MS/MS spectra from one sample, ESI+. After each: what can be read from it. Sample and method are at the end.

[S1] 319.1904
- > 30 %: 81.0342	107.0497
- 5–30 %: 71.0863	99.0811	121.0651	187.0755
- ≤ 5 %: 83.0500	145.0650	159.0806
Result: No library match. No formula scored well. By mass alone: 121.0651 C8H9O+, 107.0497 C7H7O+, 99.0811 C6H11O+, 81.0342 C5H5O+. Retention 161 s.

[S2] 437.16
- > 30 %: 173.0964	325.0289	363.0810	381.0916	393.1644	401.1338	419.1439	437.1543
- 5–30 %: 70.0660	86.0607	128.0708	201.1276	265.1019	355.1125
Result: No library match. No formula scored well. By mass alone: 173.0964 C12H13O+, 128.0708 C6H10NO2+, 86.0607 C4H8NO+. Retention 161 s.

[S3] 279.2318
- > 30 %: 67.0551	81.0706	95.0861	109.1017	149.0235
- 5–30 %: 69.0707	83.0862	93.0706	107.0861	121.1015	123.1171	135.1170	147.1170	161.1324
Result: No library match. No formula scored well. By mass alone: 147.1170 C11H15+, 135.1170 C10H15+, 123.1171 C9H15+, 121.1015 C9H13+, 109.1017 C8H13+, 107.0861 C8H11+, 95.0861 C7H11+, 93.0706 C7H9+, 83.0862 C6H11+, 81.0706 C6H9+. Retention 162 s.

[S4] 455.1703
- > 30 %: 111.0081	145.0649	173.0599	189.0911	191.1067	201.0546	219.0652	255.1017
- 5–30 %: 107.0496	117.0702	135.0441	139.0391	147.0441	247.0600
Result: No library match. No formula scored well. By mass alone: 145.0649 C10H9O+, 139.0391 C7H7O3+, 117.0702 C9H9+, 111.0081 C5H3O3+, 107.0496 C7H7O+. Retention 162 s.

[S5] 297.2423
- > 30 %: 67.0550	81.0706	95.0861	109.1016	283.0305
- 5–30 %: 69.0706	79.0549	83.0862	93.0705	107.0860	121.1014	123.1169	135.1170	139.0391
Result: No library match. No formula scored well. By mass alone: 135.1170 C10H15+, 123.1169 C9H15+, 121.1014 C9H13+, 109.1016 C8H13+, 107.0860 C8H11+, 95.0861 C7H11+, 93.0705 C7H9+, 83.0862 C6H11+, 81.0706 C6H9+, 79.0549 C6H7+. Retention 162 s.

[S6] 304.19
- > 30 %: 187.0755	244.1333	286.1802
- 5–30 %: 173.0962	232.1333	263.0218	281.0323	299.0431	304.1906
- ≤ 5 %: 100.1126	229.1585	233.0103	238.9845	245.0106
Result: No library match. No formula scored well. By mass alone: 173.0962 C12H13O+. Retention 162 s.

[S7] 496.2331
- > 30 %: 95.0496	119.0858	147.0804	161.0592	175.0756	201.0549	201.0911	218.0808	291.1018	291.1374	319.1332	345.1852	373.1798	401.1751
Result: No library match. No formula scored well. By mass alone: 119.0858 C9H11+, 95.0496 C6H7O+. Retention 163 s.

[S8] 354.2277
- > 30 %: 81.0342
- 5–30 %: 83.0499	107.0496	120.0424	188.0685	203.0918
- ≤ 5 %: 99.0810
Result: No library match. No formula scored well. By mass alone: 107.0496 C7H7O+, 83.0499 C5H7O+, 81.0342 C5H5O+. Retention 163 s.

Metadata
Organism or sample type: Penicillium sp.
MS platform: Q-Exactive Plus
Preparation in this study: Q-Exactive Plus, data-dependent MS2, positive mode.
Study design: Penicillium sp. was grown on potato dextrose broth that had been depleted by solid-phase extraction, over successive generations. The design probes how depleted medium affects metabolite production.
Method: Q-Exactive Plus, ddMS2, positive mode
Medium: potato dextrose broth, SPE-depleted
Data set: Penicillium sp SPE DepletedMedia
Repository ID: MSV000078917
